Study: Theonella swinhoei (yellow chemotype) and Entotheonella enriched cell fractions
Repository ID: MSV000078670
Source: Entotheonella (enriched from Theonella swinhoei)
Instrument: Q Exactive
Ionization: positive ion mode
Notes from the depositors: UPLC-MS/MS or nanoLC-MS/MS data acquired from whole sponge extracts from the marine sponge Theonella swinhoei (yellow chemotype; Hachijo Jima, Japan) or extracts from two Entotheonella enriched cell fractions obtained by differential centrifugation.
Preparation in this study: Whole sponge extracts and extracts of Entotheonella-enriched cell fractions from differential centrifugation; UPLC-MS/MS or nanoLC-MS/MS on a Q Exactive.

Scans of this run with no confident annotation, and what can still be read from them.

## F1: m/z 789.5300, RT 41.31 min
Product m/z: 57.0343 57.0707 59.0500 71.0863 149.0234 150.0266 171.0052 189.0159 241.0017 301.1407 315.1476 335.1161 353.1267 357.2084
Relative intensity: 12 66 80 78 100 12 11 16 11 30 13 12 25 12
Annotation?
By mass alone: 71.0863 C5H11+, 59.0500 C3H7O+, 57.0343 C3H5O+. No formula scored well. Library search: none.

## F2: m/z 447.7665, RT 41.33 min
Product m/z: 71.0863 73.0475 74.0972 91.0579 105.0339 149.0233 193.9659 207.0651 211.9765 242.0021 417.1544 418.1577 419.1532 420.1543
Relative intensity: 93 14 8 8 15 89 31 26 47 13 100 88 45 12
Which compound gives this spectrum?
By mass alone: 74.0972 C4H12N+, 71.0863 C5H11+. No formula scored well. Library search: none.

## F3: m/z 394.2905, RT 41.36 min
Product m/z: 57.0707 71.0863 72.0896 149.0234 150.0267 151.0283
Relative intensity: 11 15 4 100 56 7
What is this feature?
By mass alone: 71.0863 C5H11+, 57.0707 C4H9+. No formula scored well. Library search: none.
